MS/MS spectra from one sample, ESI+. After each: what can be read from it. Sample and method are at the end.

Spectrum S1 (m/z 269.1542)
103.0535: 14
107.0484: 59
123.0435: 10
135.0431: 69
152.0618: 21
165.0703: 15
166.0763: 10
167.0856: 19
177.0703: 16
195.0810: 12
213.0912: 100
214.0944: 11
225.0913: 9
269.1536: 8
Reads as calcium adduct ion (CaC15H26Na+). Retention time: 9.2 min.

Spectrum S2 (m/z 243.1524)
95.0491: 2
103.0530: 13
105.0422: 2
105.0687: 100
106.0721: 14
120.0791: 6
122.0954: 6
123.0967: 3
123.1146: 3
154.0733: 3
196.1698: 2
Formula candidates: C12H23N2OS+ (score 0.10, explains 69%). Retention time: 9.5 min.

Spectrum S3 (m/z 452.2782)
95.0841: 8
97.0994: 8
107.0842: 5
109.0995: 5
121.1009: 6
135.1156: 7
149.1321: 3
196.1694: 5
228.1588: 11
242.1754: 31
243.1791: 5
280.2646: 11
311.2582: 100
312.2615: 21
Probably LPE 16:1, C21H42NO7P, as [M+H]+. A better scan would help confirm this. Retention time: 9.6 min.
Peak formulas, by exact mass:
95.0841 = C7H11+
97.0994 = C7H13+
107.0842 = C8H11+
109.0995 = C8H13+
121.1009 = C9H13+
135.1156 = C10H15+
196.1694 = C12H22NO+
228.1588 = C12H22NO3+
242.1754 = C13H24NO3+
280.2646 = C18H34NO+
311.2582 = C19H35O3+

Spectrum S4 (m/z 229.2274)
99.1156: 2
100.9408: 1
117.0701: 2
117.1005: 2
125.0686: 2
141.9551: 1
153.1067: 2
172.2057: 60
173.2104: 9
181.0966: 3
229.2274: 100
Formula candidates: C13H29N2O+ (score 0.11, explains 48%). Fragments with one fitting formula: 172.2057 C11H26N+. Retention time: 9.7 min.

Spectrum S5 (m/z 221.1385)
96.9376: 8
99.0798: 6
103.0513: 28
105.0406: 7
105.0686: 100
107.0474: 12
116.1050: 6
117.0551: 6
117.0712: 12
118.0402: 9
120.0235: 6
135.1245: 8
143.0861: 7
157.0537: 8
Formula candidates: C10H21O5+ (score 0.10, explains 42%). Retention time: 9.8 min.

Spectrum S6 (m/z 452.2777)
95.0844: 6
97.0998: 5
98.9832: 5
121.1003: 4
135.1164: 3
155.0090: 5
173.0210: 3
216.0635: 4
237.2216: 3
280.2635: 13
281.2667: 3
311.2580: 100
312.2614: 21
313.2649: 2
A weak lead: LPE 16:1, C21H42NO7P, [M+H]+. Retention time: 9.8 min.
Peak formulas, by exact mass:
95.0844 = C7H11+
97.0998 = C7H13+
98.9832 = H4O4P+
155.0090 = C3H8O5P+
280.2635 = C18H34NO+
311.2580 = C19H35O3+

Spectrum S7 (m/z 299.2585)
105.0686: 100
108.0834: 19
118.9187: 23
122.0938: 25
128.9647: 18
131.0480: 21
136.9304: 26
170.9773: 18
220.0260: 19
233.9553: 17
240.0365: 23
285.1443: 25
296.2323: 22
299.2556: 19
Best ion formula, uncertain: C18H35O3+. A better scan would help confirm this. Some main peaks are unassigned, so the spectrum may be mixed. Retention time: 9.9 min.

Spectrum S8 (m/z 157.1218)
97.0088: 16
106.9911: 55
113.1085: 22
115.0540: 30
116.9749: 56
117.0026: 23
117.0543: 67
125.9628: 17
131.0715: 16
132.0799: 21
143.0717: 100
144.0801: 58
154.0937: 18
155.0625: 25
Best ion formula, uncertain: C9H17O2+. Some main peaks are unassigned, so the spectrum may be mixed. Retention time: 10.0 min.

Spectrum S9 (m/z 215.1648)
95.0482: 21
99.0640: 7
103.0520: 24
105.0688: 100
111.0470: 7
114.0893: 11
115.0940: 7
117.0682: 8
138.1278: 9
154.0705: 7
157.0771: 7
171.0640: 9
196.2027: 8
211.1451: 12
Fragments with one fitting formula: 138.1278 C9H16N+. Retention time: 10.0 min.

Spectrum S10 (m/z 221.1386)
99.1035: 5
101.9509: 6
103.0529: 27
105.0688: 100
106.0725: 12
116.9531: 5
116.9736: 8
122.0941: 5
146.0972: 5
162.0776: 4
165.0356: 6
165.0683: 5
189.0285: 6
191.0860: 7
Formula candidates: C11H17N4O+ (score 0.13, explains 46%). Retention time: 10.1 min.

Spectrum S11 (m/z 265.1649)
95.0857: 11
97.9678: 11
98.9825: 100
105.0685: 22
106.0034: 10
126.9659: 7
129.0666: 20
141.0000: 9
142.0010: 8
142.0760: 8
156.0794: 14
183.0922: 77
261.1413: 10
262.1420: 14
Fragments with one fitting formula: 95.0857 C7H11+. Retention time: 10.1 min.

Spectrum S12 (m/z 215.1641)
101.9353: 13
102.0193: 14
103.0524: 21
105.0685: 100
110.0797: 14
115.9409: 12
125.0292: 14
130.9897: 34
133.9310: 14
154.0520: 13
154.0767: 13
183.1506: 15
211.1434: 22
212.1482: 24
Unknown. Retention time: 10.1 min.

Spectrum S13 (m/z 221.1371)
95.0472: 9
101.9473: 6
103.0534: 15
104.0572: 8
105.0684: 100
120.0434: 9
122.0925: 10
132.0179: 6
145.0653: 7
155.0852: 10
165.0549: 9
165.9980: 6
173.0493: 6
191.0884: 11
Formula candidates: C10H21O5+ (score 0.25, explains 36%). Retention time: 10.3 min.

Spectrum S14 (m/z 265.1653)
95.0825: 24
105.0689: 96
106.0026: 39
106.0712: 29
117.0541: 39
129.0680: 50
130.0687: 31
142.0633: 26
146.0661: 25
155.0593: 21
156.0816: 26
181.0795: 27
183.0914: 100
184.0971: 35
Formula candidates: C18H21N2+ (score 0.13, explains 46%). Retention time: 10.4 min.

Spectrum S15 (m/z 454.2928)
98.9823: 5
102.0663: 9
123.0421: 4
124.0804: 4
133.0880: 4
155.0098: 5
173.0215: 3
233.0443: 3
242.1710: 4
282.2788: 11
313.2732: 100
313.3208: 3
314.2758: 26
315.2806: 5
Probably LPE 16:0, C21H44NO7P, as [M+H]+. Retention time: 10.5 min.
Peak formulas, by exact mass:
98.9823 = H4O4P+
123.0421 = C7H7O2+
155.0098 = C3H8O5P+
282.2788 = C18H36NO+
313.2732 = C19H37O3+

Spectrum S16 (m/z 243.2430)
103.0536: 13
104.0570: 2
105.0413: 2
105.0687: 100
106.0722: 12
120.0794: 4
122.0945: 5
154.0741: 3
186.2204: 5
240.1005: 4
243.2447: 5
Formula candidates: C14H31N2O+ (score 0.30, explains 54%). Retention time: 10.5 min.

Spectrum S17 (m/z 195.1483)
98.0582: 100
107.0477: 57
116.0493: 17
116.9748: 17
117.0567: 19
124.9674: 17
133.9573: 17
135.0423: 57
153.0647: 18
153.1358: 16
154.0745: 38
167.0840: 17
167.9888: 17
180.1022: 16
Unknown. Retention time: 10.6 min.

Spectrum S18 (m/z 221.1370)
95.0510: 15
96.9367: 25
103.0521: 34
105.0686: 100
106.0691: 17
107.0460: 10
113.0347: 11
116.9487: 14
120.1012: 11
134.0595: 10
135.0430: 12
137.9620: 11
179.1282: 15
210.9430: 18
Neutral losses: C2H2O to 179.1282. Retention time: 11.2 min.

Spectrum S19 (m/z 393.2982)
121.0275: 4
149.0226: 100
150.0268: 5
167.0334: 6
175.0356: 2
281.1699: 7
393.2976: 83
Likely formula C22H42O4 ([M+Na]+, ion C22H42NaO4+). Retention time: 14.4 min.

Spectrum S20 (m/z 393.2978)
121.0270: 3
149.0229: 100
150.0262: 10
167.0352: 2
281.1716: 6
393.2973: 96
Likely formula C22H42O4 ([M+Na]+, ion C22H42NaO4+). Retention time: 14.4 min.

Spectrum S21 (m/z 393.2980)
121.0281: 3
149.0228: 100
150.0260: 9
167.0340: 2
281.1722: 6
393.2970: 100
Likely formula C22H42O4 ([M+Na]+, ion C22H42NaO4+). Retention time: 14.4 min.

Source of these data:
Species: Photorhabdus or Xenorhabdus
MS platform: impact
Study design: A screen of 114 Photorhabdus and Xenorhabdus strains from Thailand, each extracted with methanol after growth in two different media. The aim is to profile the secondary metabolites of the strains.
Preparation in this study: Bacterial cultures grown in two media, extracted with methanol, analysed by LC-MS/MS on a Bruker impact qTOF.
Material: bacterial culture extract
Extract: methanol
Method: Bruker impact qTOF LC-MS/MS
Dataset: PhotoXeno Thai screen
